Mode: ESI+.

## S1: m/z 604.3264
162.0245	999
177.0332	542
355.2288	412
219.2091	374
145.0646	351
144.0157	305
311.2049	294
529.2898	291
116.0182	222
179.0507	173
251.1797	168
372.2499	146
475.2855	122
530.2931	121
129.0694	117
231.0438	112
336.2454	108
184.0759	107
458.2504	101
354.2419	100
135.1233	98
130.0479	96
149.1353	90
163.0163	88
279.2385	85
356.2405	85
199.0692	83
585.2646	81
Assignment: Neutral losses: C5H7NO3 to 475.2855. Small ions: 129.0694 C10H9+. No formula scored well. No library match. Retention 310 s.

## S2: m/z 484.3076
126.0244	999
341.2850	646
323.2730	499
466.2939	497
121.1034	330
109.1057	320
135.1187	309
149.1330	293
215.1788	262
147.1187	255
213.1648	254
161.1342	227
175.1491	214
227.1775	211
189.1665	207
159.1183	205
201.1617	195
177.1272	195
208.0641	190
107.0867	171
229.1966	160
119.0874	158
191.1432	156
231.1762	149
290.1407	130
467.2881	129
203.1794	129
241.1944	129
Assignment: Tentatively Taurolithocholic acid, CC(CCC(=O)NCCS(=O)(=O)O)C1CCC2C3CCC4CC(O)CCC4(C)C3CCC12C (C26H45NO5S, [M+H]+). (p = 0.56). Retention 319 s.
Peak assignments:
107.0867 C8H11+
119.0874 C6H15S+
147.1187 C8H19S+
149.1330 C11H17+
175.1491 C13H19+
177.1272 C12H17O+
189.1665 C11H25S+
191.1432 C13H19O+
203.1794 C15H23+
208.0641 C7H14NO4S+
213.1648 C16H21+
215.1788 C16H23+
227.1775 C17H23+
231.1762 C13H27OS+
241.1944 C18H25+
290.1407 C13H24NO4S+ (loss of C13H22O)
323.2730 C24H35+ (loss of C2H11NO5S)
Possible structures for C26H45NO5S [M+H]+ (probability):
Taurolithocholic acid, CC(CCC(=O)NCCS(=O)(=O)O)C1CCC2C3CCC4CC(O)CCC4(C)C3CCC12C 0.56
CC(CCC(=O)NCCS(=O)(=O)O)C1CCC2C3CCC4CC(O)CCC4(C)C3CC(C)C12 0.04
other 0.40

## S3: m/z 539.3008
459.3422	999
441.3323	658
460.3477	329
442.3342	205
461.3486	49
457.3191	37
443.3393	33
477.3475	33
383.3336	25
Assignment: C27H48NaO7S+; most likely C27H48O7S as [M+Na]+. No structure assigned. (p = 0.87). Retention 323 s.
Peak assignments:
441.3323 C27H46NaO3+ (loss of H2O4S)
459.3422 C27H48NaO4+ (loss of SO3)

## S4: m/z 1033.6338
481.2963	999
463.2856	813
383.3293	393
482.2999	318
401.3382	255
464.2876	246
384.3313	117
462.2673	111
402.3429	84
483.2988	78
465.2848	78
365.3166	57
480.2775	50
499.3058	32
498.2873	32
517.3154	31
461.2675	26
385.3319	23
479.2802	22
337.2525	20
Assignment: Best ion formula, uncertain: C54H97O14S2+. Class: Steroids and steroid derivatives. (p = 0.83). Retention 324 s.
Peak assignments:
383.3293 C27H43O+
401.3382 C27H45O2+

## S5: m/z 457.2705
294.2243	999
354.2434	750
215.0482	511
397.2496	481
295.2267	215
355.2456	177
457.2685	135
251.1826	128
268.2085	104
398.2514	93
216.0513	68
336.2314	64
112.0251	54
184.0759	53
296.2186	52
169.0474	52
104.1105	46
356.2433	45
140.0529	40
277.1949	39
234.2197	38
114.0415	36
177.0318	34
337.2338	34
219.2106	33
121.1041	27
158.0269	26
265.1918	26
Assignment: Neutral losses: C2H4O2 to 397.2496. Candidate ion formulas, none certain: C23H41N2O5S+ 0.12. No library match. Retention 335 s.

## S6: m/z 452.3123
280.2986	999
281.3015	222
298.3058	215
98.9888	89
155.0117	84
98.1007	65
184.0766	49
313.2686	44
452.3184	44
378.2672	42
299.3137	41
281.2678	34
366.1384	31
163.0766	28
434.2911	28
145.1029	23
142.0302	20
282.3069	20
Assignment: Probably LPE O-17:1, C22H46NO6P, as [M+H]+. This scan alone may not settle the call. (p = 0.84). Retention 372 s.
Peak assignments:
280.2986 C19H38N+ (loss of C3H9O6P)

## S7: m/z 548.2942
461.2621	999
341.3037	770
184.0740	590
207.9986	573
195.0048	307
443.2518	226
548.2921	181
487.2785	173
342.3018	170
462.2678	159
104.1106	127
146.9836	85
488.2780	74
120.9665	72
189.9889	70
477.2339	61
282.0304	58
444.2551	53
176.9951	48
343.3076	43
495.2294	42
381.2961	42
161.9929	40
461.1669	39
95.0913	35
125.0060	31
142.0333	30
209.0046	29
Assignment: Tentatively the lipid LPS 18:0 (C24H48NO9P, [M+Na]+). (p = 0.58). Retention 389 s.
Peak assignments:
146.9836 C4H4O4P+
161.9929 C2H6NNaO4P+
189.9889 C5H5NO5P+
341.3037 C21H41O3+
342.3018 C20H40NO3+
381.2961 C21H42NaO4+ (loss of C3H6NO5P)
487.2785 C23H45NaO7P+ (loss of CH3NO2)
548.2921 C24H48NNaO9P+ precursor

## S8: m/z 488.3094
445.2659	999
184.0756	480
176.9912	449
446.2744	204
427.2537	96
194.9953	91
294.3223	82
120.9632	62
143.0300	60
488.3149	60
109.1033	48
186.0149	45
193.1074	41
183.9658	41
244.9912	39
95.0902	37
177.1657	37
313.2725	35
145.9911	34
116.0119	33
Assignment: Tentatively the lipid LPE O-18:1 (C23H48NO6P, [M+Na]+). (p = 0.68). Retention 393 s.
Peak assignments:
176.9912 C3H7NaO5P+
445.2659 C21H43NaO6P+ (loss of C2H5N)
488.3149 C23H48NNaO6P+ precursor

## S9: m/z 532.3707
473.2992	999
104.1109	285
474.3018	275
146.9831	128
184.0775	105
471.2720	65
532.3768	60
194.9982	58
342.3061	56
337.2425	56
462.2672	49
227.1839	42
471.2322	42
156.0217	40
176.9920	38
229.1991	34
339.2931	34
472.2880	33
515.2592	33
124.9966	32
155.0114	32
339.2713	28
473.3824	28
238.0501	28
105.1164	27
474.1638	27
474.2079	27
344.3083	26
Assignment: C26H56NNaO6P+; most likely C26H56NO6P as [M+Na]+. No structure assigned. This scan alone may not settle the call. (p = 0.85). Retention 394 s.
Peak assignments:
146.9831 C4H4O4P+
473.2992 C23H47NaO6P+ (loss of C3H9N)
532.3768 C26H56NNaO6P+ precursor

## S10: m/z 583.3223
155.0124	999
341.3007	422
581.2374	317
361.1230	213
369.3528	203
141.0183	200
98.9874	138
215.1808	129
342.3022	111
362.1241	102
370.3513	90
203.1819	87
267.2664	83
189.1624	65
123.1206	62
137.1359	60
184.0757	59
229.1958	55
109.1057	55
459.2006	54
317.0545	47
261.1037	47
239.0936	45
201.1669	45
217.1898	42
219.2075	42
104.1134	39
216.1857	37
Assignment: Probably LPI 18:0, C27H53O12P, as [M+H-H2O]+. This scan alone may not settle the call. (p = 0.79). Retention 399 s.
Peak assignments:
141.0183 C6H5O4+
189.1624 C14H21+
215.1808 C16H23+
229.1958 C17H25+
267.2664 C18H35O+
361.1230 C12H26O10P+
459.2006 C18H36O11P+ (loss of C9H16)

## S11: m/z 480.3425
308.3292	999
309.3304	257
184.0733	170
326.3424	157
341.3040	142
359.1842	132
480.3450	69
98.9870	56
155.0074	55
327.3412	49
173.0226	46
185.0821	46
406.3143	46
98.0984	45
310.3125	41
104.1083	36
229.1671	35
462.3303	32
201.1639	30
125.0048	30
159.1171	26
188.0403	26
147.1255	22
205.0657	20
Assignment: C24H51NO6P+; most likely C24H50NO6P as [M+H]+. No structure assigned. Class: Glycerophospholipids. (p = 0.91). Retention 404 s.
Peak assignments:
184.0733 C5H15NO4P+
308.3292 C21H42N+ (loss of C3H9O6P)
310.3125 C20H40NO+ (loss of C4H11O5P)
326.3424 C21H44NO+ (loss of C3H7O5P)
341.3040 C21H41O3+ (loss of C3H10NO3P)
480.3450 C24H51NO6P+ precursor
Possible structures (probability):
CCCCCCCCCCCCCCC=CC(C[N+](C)(C)C)OP(=O)(O)OCC(O)CO as [M+H]+ 0.05
CCCCCCCCC=CCCCCCCCCCNCCOP(=O)(O)OCC(O)CO as [M+H]+ (in silico) 0.05
other 0.90

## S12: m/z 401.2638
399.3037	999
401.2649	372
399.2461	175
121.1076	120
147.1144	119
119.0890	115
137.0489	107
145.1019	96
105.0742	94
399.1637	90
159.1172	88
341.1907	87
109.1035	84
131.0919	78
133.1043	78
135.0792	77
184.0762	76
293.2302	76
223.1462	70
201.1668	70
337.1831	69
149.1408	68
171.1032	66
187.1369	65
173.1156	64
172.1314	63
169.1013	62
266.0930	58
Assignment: Best ion formula, uncertain: C23H38NaO4+. This scan alone may not settle the call. Much of the strong signal is not assigned to this ion. Retention 412 s.

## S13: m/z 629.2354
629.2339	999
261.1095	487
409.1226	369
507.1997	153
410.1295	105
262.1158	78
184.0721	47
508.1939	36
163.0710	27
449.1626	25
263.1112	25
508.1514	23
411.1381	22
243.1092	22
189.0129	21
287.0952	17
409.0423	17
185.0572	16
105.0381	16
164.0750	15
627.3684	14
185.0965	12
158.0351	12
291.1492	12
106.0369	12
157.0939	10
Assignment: C34H38NaO10+; most likely C34H38O10 as [M+Na]+. No structure assigned. This scan alone may not settle the call. (p = 0.73). Retention 419 s.
Peak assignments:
261.1095 C13H18NaO4+
409.1226 C21H22NaO7+
411.1381 C21H24NaO7+
449.1626 C26H25O7+ (loss of C8H13NaO3)
629.2339 C34H38NaO10+ precursor

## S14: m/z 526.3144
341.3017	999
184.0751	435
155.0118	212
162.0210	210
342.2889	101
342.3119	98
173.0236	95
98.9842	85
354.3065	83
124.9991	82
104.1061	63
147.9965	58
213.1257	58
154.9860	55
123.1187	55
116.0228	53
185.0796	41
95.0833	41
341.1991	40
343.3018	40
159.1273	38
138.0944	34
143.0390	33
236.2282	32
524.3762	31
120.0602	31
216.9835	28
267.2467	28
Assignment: The ion is C24H49NO9P+. Retention 421 s.

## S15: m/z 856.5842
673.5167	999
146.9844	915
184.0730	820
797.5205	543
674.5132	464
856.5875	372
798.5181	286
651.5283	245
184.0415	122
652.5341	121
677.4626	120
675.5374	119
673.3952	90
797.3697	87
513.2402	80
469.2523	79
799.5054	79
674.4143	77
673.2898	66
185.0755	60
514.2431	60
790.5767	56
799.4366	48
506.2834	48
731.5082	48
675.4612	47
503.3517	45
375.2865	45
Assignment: Tentatively the lipid PC 40:6 (C48H84NO8P, [M+Na]+). (p = 0.53). Retention 462 s.
Peak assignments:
146.9844 C4H4O4P+
513.2402 C27H39NaO6P+
675.5374 C45H71O4+ (loss of C3H13NNaO4P)
677.4626 C41H67NaO4P+ (loss of C7H17NO4)
856.5875 C48H84NNaO8P+ precursor

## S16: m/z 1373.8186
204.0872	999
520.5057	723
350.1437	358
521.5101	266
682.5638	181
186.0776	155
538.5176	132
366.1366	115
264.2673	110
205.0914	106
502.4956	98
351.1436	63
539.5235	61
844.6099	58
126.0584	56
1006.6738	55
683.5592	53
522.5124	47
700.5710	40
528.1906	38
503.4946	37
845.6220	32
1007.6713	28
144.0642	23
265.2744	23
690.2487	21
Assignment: C65H121N4O26+; most likely C65H117N3O26 as [M+NH4]+. No structure assigned. (p = 0.88). Retention 469 s.
Peak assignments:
204.0872 C8H14NO5+
264.2673 C18H34N+
350.1437 C14H24NO9+
Possible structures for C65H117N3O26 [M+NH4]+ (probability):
GM2 d18:1/16:0, CCCCCCCCCCCCCC=CC(O)C(COC1OC(CO)C(OC2OC(CO)C(OC3OC(CO)C(O)C(O)C3NC(C)=O)C(OC3(C(=O)O)CC(O)C(NC(C)=O)C(C(O)C(O)CO)O3)C2O)C(O)C1O)NC(=O)CCCCCCCCCCCCCCC 0.30
GM2 d20:1/14:0, CCCCCCCCCCCCCCCC=CC(O)C(COC1OC(CO)C(OC2OC(CO)C(OC3OC(CO)C(O)C(O)C3NC(C)=O)C(OC3(C(=O)O)CC(O)C(NC(C)=O)C(C(O)C(O)CO)O3)C2O)C(O)C1O)NC(=O)CCCCCCCCCCCCC 0.06
other 0.64

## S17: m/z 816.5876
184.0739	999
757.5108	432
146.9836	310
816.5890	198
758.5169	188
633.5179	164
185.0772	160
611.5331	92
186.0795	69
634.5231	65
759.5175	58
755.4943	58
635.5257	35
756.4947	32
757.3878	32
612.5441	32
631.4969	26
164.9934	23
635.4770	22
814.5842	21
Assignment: Best ion formula, uncertain: C46H84NNaO7P+. (p = 0.85). Retention 478 s.
Peak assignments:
146.9836 C4H4O4P+
757.5108 C43H75NaO7P+ (loss of C3H9N)

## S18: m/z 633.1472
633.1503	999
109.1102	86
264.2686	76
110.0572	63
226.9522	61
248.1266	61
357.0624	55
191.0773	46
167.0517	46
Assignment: Likely siloxane background ion. This scan alone may not settle the call. (p = 0.93). Retention 489 s.

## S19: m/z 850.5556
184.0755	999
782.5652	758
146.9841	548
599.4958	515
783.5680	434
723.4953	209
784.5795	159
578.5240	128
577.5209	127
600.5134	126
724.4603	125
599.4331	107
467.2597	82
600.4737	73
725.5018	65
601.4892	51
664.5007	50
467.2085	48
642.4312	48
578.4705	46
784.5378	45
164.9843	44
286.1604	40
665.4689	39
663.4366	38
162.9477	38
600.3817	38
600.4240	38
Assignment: Best ion formula, uncertain: C47H81NO10P+. (p = 0.53). Retention 497 s.
Peak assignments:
146.9841 C4H4O4P+
184.0755 C12H10NO+
286.1604 C21H20N+
578.4705 C35H65NO3P+
599.4331 C37H59O6+
600.4737 C34H67NO5P+
723.4953 C41H72O8P+ (loss of C6H9NO2)

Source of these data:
Source given for the study: animalia
MS platform: maXis
Preparation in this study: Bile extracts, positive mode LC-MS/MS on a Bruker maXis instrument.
Sample: method: positive mode LC-MS/MS, maXis; material: bile
Study: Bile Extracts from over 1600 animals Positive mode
